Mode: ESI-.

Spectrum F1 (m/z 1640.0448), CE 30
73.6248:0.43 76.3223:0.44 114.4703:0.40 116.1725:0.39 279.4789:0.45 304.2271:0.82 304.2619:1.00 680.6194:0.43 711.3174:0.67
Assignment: Best ion formula, uncertain: C92H153O20P2-. Another ion of the same compound would help confirm this. Some main peaks are unassigned, so the spectrum may be mixed. tR 226 s.

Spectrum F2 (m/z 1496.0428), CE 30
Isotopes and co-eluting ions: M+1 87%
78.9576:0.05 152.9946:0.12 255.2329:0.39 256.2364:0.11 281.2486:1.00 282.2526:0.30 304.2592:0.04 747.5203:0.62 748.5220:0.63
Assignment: Composition C80H153O20P2-; not identified further. Another ion of the same compound would help confirm this. Some main peaks are unassigned, so the spectrum may be mixed. tR 269 s.

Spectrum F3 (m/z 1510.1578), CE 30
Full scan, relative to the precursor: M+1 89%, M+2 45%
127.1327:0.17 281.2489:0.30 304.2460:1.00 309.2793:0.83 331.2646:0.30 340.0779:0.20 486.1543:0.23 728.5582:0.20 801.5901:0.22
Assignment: Tentatively the lipid PE O-38:3 (C43H82NO7P, [2M-H]-). Another ion of the same compound would help confirm this. Estimated probability 0.69. tR 387 s.
Assigned peaks: 281.2489: C18H33O2- | 309.2793: C20H37O2- | 331.2646: C22H35O2-

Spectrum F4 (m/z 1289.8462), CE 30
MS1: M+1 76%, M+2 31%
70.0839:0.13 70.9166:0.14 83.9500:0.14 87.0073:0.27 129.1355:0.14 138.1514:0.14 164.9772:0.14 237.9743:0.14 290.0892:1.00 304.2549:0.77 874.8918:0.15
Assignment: Best ion formula, uncertain: C67H121N2O21-. tR 347 s.

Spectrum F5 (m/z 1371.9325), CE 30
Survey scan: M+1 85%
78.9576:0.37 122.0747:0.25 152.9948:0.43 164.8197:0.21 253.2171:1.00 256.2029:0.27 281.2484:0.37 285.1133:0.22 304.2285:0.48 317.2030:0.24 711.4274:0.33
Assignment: Best ion formula, uncertain: C75H137O17P2-. Estimated probability 0.55. tR 497 s.
Assigned peaks: 152.9948: C3H6O5P- | 253.2171: C16H29O2- | 281.2484: C18H33O2- | 285.1133: C17H17O4-

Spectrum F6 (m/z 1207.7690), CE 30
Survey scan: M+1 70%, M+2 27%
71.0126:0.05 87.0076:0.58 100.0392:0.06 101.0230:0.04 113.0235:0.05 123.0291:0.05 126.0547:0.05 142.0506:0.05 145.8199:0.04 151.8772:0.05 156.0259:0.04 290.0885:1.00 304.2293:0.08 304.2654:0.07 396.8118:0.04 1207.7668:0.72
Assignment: Best ion formula, uncertain: C61H111N2O21-. Estimated probability 0.71. tR 285 s.
Assigned peaks: 113.0235: C5H5O3- | 123.0291: C3H7O5- | 142.0506: C6H8NO3- | 290.0885: C11H16NO8- | 304.2293: C19H30NO2- | 304.2654: C20H34NO- | 1207.7668: C61H111N2O21- (precursor)

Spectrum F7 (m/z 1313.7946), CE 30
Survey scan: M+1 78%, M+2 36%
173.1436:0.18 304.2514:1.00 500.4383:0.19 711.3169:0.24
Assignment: C64H117N2O25-; most likely C62H114N2O23 as [M+CH3COO]-. No structure assigned. Another ion of the same compound would help confirm this. Estimated probability 0.70. tR 299 s.
Assigned peaks: 304.2514: C19H32N2O-• | 500.4383: C37H56-•

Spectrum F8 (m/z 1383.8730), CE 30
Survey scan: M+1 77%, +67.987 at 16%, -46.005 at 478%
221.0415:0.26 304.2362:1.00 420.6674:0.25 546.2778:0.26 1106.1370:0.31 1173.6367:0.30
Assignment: Best ion formula, uncertain: C69H127N2O25-. Another ion of the same compound would help confirm this. Estimated probability 0.69. tR 412 s.
Assigned peaks: 221.0415: C6H9N2O7- | 1173.6367: C54H97N2O25-

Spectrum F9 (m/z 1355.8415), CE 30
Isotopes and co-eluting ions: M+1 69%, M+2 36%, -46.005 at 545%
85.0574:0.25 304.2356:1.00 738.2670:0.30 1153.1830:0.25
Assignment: Best ion formula, uncertain: C67H123N2O25-. Another ion of the same compound would help confirm this. Estimated probability 0.72. tR 374 s.

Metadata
Organism: Homo sapiens
Instrument: Thermo Q Exactive HF hybrid Orbitrap
Preparation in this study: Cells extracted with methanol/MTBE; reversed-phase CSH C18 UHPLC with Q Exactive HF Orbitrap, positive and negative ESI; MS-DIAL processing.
This injection: time: 12 days; treatment: fatty acid supplementation; material: iPSC-derived cardiomyocytes; genotype: HADHA mutant; method: reversed phase C18, negative mode; mass range: highmz
Dataset: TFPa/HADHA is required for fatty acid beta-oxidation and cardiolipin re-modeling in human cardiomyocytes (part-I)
